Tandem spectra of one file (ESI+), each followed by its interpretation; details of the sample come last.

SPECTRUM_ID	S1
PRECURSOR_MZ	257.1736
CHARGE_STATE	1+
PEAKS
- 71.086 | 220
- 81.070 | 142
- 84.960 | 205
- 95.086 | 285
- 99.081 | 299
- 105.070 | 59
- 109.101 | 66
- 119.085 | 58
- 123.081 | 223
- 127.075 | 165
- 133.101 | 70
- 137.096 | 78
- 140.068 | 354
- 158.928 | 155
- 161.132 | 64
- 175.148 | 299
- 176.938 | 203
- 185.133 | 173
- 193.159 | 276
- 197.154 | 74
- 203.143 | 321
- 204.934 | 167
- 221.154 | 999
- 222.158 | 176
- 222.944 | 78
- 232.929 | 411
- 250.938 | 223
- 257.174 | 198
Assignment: Ion formula probably C14H25O4+. Retention 3.9 min.
Annotated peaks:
- 71.086 = C5H11+
- 81.070 = C6H9+
- 95.086 = C7H11+
- 99.081 = C6H11O+
- 105.070 = C8H9+
- 109.101 = C8H13+
- 119.085 = C9H11+
- 123.081 = C8H11O+
- 127.075 = C7H11O2+
- 133.101 = C10H13+
- 137.096 = C9H13O+
- 161.132 = C12H17+ (C2H8O4 lost)
- 175.148 = C13H19+ (CH6O4 lost)
- 185.133 = C14H17+ (H8O4 lost)
- 193.159 = C13H21O+ (CH2O2 + H2O lost)
- 197.154 = C12H21O2+ (C2H4O2 lost)
- 203.143 = C14H19O+ (3 H2O lost)
- 221.154 = C14H21O2+ (2 H2O lost)
- 257.174 = C14H25O4+ precursor

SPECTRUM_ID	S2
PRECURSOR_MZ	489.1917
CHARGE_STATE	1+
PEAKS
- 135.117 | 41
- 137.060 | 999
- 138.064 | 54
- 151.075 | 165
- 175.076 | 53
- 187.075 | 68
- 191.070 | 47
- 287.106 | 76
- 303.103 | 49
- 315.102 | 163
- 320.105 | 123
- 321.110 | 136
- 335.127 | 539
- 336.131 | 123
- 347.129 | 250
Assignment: Ion formula probably C29H29O7+. Retention 3.7 min.
Annotated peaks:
- 135.117 = C10H15+
- 137.060 = C8H9O2+
- 151.075 = C9H11O2+
- 175.076 = C11H11O2+
- 187.075 = C12H11O2+
- 191.070 = C11H11O3+
- 287.106 = C20H15O2+
- 303.103 = C20H15O3+
- 315.102 = C21H15O3+
- 320.105 = C20H16O4+•
- 321.110 = C20H17O4+
- 335.127 = C21H19O4+
- 347.129 = C22H19O4+

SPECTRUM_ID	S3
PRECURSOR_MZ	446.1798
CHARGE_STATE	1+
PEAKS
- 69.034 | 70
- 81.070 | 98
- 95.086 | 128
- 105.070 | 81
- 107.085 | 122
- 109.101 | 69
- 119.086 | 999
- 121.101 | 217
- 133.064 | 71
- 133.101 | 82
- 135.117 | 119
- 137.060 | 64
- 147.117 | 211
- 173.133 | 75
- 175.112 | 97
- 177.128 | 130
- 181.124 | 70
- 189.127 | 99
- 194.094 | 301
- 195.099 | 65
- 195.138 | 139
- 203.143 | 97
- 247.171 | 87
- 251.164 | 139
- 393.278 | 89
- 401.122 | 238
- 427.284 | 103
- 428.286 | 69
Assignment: Ranked ion formulas (unconfirmed): C23H28NO8+ 0.42. Losses from the precursor: C2H7N to 401.122. Fragments with one fitting formula: 173.133 C13H17+, 147.117 C11H15+, 135.117 C10H15+, 133.101 C10H13+, 121.101 C9H13+, 119.086 C9H11+, 109.101 C8H13+, 107.085 C8H11+, 105.070 C8H9+, 95.086 C7H11+, 81.070 C6H9+, 69.034 C4H5O+. Retention 4.0 min.

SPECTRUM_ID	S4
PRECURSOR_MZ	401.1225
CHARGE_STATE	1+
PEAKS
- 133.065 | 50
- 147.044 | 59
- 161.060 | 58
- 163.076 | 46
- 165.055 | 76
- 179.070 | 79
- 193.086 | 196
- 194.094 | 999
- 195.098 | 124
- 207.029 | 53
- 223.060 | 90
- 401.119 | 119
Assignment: Tentatively COc1cc(C2Oc3c(OC)cc4ccc(=O)oc4c3OC2C)cc(OC)c1O or a related isomer (C21H20O8, [M+H]+). Class: Coumarinolignans. Retention 4.0 min.
Annotated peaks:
- 133.065 = C9H9O+
- 147.044 = C9H7O2+
- 161.060 = C10H9O2+
- 163.076 = C10H11O2+
- 165.055 = C9H9O3+
- 179.070 = C10H11O3+
- 193.086 = C11H13O3+
- 194.094 = C11H14O3+•
- 207.029 = C10H7O5+
- 223.060 = C11H11O5+
- 401.119 = C21H21O8+ precursor
Chance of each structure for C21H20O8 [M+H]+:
- COc1cc(C2Oc3c(OC)cc4ccc(=O)oc4c3OC2C)cc(OC)c1O: 0.23
- COc1cc(C2Oc3c(c(OC)cc4ccc(=O)oc34)OC2C)cc(OC)c1O (in silico): 0.06
- other: 0.71

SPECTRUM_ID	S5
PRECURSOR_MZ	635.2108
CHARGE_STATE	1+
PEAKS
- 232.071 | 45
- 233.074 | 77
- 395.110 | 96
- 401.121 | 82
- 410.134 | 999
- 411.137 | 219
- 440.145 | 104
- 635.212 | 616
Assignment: C32H36NaO12+; most likely C32H36O12 as [M+Na]+. No structure assigned. Retention 3.7 min.
Annotated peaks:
- 395.110 = C20H20NaO7+
- 635.212 = C32H36NaO12+ precursor

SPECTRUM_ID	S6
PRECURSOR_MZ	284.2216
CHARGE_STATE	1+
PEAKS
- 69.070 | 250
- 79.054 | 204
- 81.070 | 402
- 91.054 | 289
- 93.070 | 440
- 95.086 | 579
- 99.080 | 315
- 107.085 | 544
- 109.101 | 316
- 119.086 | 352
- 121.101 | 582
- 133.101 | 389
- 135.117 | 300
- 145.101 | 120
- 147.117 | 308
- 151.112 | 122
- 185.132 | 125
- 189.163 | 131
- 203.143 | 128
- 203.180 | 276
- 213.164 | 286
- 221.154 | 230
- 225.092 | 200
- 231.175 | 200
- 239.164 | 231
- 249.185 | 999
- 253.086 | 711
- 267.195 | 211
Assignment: C16H30NO3+; most likely C16H26O3 as [M+NH4]+. No structure assigned. Retention 3.8 min.
Annotated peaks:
- 69.070 = C5H9+
- 79.054 = C6H7+
- 81.070 = C6H9+
- 91.054 = C7H7+
- 93.070 = C7H9+
- 95.086 = C7H11+
- 99.080 = C6H11O+
- 107.085 = C8H11+
- 109.101 = C8H13+
- 119.086 = C9H11+
- 121.101 = C9H13+
- 133.101 = C10H13+
- 135.117 = C10H15+
- 145.101 = C11H13+
- 147.117 = C11H15+
- 151.112 = C10H15O+
- 185.132 = C14H17+ (C2H13NO3 lost)
- 189.163 = C14H21+ (C2H9NO3 lost)
- 203.143 = C14H19O+ (C2H11NO2 lost)
- 203.180 = C15H23+ (CH7NO3 lost)
- 213.164 = C16H21+ (H9NO3 lost)
- 221.154 = C14H21O2+ (C2H9NO lost)
- 231.175 = C16H23O+ (2 H2O + NH3 lost)
- 239.164 = C14H23O3+ (C2H7N lost)
- 249.185 = C16H25O2+ (H2O + NH3 lost)
- 267.195 = C16H27O3+ (NH3 lost)

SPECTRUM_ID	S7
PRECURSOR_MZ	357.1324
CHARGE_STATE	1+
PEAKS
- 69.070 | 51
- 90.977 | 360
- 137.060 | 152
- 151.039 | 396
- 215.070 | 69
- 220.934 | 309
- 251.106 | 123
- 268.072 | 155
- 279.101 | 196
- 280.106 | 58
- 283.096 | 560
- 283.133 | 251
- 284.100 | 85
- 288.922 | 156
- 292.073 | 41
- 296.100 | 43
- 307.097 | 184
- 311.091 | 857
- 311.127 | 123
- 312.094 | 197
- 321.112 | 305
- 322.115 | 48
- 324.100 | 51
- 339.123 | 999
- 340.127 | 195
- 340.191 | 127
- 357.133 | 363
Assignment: C20H21O6+; most likely C20H20O6 as [M+H]+. No structure assigned. Retention 3.9 min.
Annotated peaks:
- 69.070 = C5H9+
- 137.060 = C8H9O2+
- 151.039 = C8H7O3+
- 215.070 = C13H11O3+
- 251.106 = C17H15O2+
- 268.072 = C16H12O4+•
- 279.101 = C18H15O3+ (C2H6O3 lost)
- 283.096 = C17H15O4+ (C3H6O2 lost)
- 283.133 = C18H19O3+ (C2H2O3 lost)
- 307.097 = C19H15O4+ (CH6O2 lost)
- 311.091 = C18H15O5+ (C2H6O lost)
- 311.127 = C19H19O4+ (CH2O2 lost)
- 321.112 = C20H17O4+ (2 H2O lost)
- 339.123 = C20H19O5+ (H2O lost)
- 357.133 = C20H21O6+ precursor
Chance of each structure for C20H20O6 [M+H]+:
- COc1cc(-c2oc3c(OC)cc(CCCO)cc3c2C=O)ccc1O: 0.12
- other: 0.88

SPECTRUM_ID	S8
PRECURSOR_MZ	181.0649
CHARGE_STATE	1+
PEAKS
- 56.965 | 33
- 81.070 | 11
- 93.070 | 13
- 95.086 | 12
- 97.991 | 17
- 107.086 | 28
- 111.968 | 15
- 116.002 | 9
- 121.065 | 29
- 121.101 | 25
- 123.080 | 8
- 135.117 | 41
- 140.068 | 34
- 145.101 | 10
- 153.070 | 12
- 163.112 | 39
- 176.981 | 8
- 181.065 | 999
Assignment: Ion formula probably C13H9O+. This spectrum alone may not be enough to confirm it. Retention 3.8 min.

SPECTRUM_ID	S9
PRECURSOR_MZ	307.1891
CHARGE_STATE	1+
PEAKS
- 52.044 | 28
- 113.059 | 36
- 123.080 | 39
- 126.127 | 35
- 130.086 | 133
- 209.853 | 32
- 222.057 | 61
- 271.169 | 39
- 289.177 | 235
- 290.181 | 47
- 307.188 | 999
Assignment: Ranked ion formulas (unconfirmed): C13H28ClN4O2+ 0.12. Losses from the precursor: 2 H2O to 271.169. Fragments with one fitting formula: 126.127 C8H16N+. Retention 3.7 min.

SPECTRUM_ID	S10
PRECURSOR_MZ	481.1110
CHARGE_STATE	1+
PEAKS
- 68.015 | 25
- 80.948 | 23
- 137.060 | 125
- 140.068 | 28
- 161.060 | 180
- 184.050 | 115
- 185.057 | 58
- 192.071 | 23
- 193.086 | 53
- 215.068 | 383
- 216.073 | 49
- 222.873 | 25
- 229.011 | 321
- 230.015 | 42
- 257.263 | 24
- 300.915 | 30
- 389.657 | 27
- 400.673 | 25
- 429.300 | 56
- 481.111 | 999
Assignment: Tentatively COc1cc(C2Oc3c(OC)cc4ccc(=O)oc4c3OC2COC(C)=O)cc(OC)c1O or a related isomer (C23H22O10, [M+Na]+). Retention 3.8 min.
Annotated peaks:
- 137.060 = C8H9O2+
- 161.060 = C10H9O2+
- 184.050 = C10H9NaO2+•
- 185.057 = C10H10NaO2+
- 193.086 = C11H13O3+
- 215.068 = C11H12NaO3+
- 229.011 = C10H6NaO5+
- 481.111 = C23H22NaO10+ precursor
Chance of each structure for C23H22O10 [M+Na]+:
- COc1cc(C2Oc3c(OC)cc4ccc(=O)oc4c3OC2COC(C)=O)cc(OC)c1O: 0.38
- COc1cc(C2Oc3c(c(OC)cc4ccc(=O)oc34)OC2COC(C)=O)cc(OC)c1O (in silico): 0.04
- other: 0.58

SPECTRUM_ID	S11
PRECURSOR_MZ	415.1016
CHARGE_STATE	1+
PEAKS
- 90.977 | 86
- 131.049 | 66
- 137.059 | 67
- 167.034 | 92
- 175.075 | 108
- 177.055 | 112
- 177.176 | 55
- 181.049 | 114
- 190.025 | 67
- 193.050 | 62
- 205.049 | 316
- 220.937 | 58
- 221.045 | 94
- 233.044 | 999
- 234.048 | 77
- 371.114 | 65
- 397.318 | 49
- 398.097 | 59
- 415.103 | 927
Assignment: Ion formula probably C21H19O9+. Retention 3.7 min.
Annotated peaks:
- 131.049 = C9H7O+
- 137.059 = C8H9O2+
- 167.034 = C8H7O4+
- 175.075 = C11H11O2+
- 177.055 = C10H9O3+
- 181.049 = C9H9O4+
- 193.050 = C10H9O4+
- 205.049 = C11H9O4+
- 221.045 = C11H9O5+
- 233.044 = C12H9O5+
- 371.114 = C20H19O7+ (CO2 lost)
- 415.103 = C21H19O9+ precursor

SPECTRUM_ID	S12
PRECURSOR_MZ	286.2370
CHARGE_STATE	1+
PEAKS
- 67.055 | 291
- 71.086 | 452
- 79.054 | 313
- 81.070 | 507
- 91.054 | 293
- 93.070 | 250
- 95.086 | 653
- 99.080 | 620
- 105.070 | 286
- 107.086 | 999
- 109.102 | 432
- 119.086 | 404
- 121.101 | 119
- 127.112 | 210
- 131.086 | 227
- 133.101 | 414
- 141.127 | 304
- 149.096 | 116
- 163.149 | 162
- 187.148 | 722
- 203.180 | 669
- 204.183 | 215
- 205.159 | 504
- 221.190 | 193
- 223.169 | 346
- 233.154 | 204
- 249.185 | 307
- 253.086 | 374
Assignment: Ion formula probably C16H32NO3+. Retention 3.7 min.
Annotated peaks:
- 67.055 = C5H7+
- 71.086 = C5H11+
- 79.054 = C6H7+
- 81.070 = C6H9+
- 91.054 = C7H7+
- 93.070 = C7H9+
- 95.086 = C7H11+
- 99.080 = C6H11O+
- 105.070 = C8H9+
- 107.086 = C8H11+
- 109.102 = C8H13+
- 119.086 = C9H11+
- 121.101 = C9H13+
- 127.112 = C8H15O+
- 131.086 = C10H11+
- 133.101 = C10H13+
- 141.127 = C9H17O+
- 149.096 = C10H13O+
- 187.148 = C14H19+ (C2H13NO3 lost)
- 203.180 = C15H23+ (CH9NO3 lost)
- 205.159 = C14H21O+ (C2H11NO2 lost)
- 221.190 = C15H25O+ (CH7NO2 lost)
- 223.169 = C14H23O2+ (C2H9NO lost)

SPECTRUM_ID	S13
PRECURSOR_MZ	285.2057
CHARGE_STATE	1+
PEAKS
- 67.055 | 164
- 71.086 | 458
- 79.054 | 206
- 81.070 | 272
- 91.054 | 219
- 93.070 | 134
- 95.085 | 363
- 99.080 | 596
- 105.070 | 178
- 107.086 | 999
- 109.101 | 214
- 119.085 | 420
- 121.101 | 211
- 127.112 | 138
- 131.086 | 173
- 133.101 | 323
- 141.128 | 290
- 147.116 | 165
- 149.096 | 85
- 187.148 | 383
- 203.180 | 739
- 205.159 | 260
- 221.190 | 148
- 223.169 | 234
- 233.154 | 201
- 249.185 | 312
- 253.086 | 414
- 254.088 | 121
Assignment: C16H29O4+; most likely C16H28O4 as [M+H]+. No structure assigned. Retention 3.7 min.
Annotated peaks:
- 67.055 = C5H7+
- 71.086 = C5H11+
- 79.054 = C6H7+
- 81.070 = C6H9+
- 91.054 = C7H7+
- 93.070 = C7H9+
- 95.085 = C7H11+
- 99.080 = C6H11O+
- 105.070 = C8H9+
- 107.086 = C8H11+
- 109.101 = C8H13+
- 119.085 = C9H11+
- 121.101 = C9H13+
- 127.112 = C8H15O+
- 131.086 = C10H11+
- 133.101 = C10H13+
- 141.128 = C9H17O+
- 147.116 = C11H15+
- 149.096 = C10H13O+
- 187.148 = C14H19+ (C2H10O4 lost)
- 203.180 = C15H23+ (CH6O4 lost)
- 205.159 = C14H21O+ (C2H8O3 lost)
- 221.190 = C15H25O+ (CH2O2 + H2O lost)
- 223.169 = C14H23O2+ (C2H6O2 lost)
- 233.154 = C15H21O2+ (CH8O2 lost)
- 249.185 = C16H25O2+ (2 H2O lost)

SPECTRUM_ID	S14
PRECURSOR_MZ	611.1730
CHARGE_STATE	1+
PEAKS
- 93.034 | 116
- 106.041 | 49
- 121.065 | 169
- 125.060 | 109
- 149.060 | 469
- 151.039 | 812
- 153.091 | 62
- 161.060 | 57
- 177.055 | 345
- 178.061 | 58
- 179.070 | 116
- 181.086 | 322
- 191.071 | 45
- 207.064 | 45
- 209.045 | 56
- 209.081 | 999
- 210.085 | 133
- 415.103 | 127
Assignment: Ion formula probably C31H31O13+. A better scan would help confirm this. Retention 3.6 min.
Annotated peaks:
- 93.034 = C6H5O+
- 121.065 = C8H9O+
- 125.060 = C7H9O2+
- 149.060 = C9H9O2+
- 151.039 = C8H7O3+
- 153.091 = C9H13O2+
- 161.060 = C10H9O2+
- 177.055 = C10H9O3+
- 179.070 = C10H11O3+
- 181.086 = C10H13O3+
- 191.071 = C11H11O3+
- 207.064 = C11H11O4+
- 209.045 = C10H9O5+
- 209.081 = C11H13O4+
- 415.103 = C21H19O9+
Chance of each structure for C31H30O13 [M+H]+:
- COc1cc(C=CC(=O)OCC2OC(Oc3cc(O)c4c(c3)OC(c3ccc(O)cc3)CC4=O)C(O)C(O)C2O)ccc1O (in silico): 0.12
- other: 0.88

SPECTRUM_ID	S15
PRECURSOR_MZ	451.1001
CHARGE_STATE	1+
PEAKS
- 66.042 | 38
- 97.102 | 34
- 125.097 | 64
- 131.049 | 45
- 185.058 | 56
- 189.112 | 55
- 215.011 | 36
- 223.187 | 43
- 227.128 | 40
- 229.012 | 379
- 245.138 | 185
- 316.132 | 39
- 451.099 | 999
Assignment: Ranked ion formulas (unconfirmed): C19H24KO10+ 0.19. Fragments with one fitting formula: 125.097 C8H13O+, 97.102 C7H13+. Retention 3.9 min.

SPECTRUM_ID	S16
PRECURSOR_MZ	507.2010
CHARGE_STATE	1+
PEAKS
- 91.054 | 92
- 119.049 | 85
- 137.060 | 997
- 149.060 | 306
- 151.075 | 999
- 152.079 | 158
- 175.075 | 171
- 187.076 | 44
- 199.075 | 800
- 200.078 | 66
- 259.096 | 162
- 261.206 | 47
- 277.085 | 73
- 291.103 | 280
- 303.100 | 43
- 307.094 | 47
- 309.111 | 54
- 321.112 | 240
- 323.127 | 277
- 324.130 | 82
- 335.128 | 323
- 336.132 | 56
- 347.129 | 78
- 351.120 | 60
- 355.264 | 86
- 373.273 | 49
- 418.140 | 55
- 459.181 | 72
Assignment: C29H31O8+; most likely C29H30O8 as [M+H]+. No structure assigned. Retention 3.7 min.
Annotated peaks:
- 91.054 = C7H7+
- 119.049 = C8H7O+
- 137.060 = C8H9O2+
- 149.060 = C9H9O2+
- 151.075 = C9H11O2+
- 175.075 = C11H11O2+
- 187.076 = C12H11O2+
- 199.075 = C13H11O2+
- 259.096 = C15H15O4+
- 277.085 = C18H13O3+
- 291.103 = C19H15O3+
- 303.100 = C20H15O3+
- 309.111 = C19H17O4+
- 321.112 = C20H17O4+
- 323.127 = C20H19O4+
- 335.128 = C21H19O4+
- 347.129 = C22H19O4+
- 459.181 = C28H27O6+ (CH4O2 lost)

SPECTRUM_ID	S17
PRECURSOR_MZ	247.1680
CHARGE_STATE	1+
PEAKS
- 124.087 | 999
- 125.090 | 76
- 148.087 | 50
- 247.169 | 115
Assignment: The ion is C16H23O2+. A better scan would help confirm this. Retention 3.6 min.

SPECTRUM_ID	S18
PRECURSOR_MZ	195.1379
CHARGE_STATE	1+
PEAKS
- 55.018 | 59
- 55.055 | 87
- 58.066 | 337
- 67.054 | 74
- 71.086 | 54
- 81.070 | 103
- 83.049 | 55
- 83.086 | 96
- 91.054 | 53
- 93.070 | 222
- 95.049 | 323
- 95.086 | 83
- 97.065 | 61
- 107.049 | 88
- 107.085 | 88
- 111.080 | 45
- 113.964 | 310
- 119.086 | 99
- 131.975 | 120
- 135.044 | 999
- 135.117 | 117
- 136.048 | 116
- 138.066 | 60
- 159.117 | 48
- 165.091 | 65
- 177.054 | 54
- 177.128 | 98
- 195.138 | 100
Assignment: C12H19O2+; most likely C12H18O2 as [M+H]+. No structure assigned. Retention 3.7 min.

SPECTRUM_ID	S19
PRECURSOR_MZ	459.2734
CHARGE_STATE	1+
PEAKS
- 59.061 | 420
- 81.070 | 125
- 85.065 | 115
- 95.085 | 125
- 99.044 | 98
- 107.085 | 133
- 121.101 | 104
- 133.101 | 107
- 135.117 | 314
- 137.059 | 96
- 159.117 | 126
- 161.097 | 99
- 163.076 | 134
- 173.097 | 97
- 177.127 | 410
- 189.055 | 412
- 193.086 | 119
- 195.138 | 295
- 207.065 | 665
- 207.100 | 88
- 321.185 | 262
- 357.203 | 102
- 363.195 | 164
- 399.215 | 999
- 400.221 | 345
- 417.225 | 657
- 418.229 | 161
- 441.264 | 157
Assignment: C27H39O6+; most likely C27H38O6 as [M+H]+. No structure assigned. Retention 3.9 min.
Annotated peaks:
- 81.070 = C6H9+
- 85.065 = C5H9O+
- 95.085 = C7H11+
- 99.044 = C5H7O2+
- 107.085 = C8H11+
- 121.101 = C9H13+
- 133.101 = C10H13+
- 135.117 = C10H15+
- 137.059 = C8H9O2+
- 159.117 = C12H15+
- 161.097 = C11H13O+
- 163.076 = C10H11O2+
- 177.127 = C12H17O+
- 189.055 = C11H9O3+
- 193.086 = C11H13O3+
- 195.138 = C12H19O2+
- 207.065 = C11H11O4+
- 363.195 = C24H27O3+ (C3H12O3 lost)
- 399.215 = C24H31O5+ (C3H8O lost)
- 417.225 = C24H33O6+ (C3H6 lost)
- 441.264 = C27H37O5+ (H2O lost)

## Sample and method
Organism or sample type: Mus musculus
MS platform: Q Exactive
Study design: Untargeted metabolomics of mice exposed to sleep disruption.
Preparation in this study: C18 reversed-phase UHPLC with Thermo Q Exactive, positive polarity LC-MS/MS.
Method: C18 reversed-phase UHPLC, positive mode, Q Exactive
Treatment: sleep disruption (group not specified)
Strain: C57BL/6N
Project: ONR MouseStudy
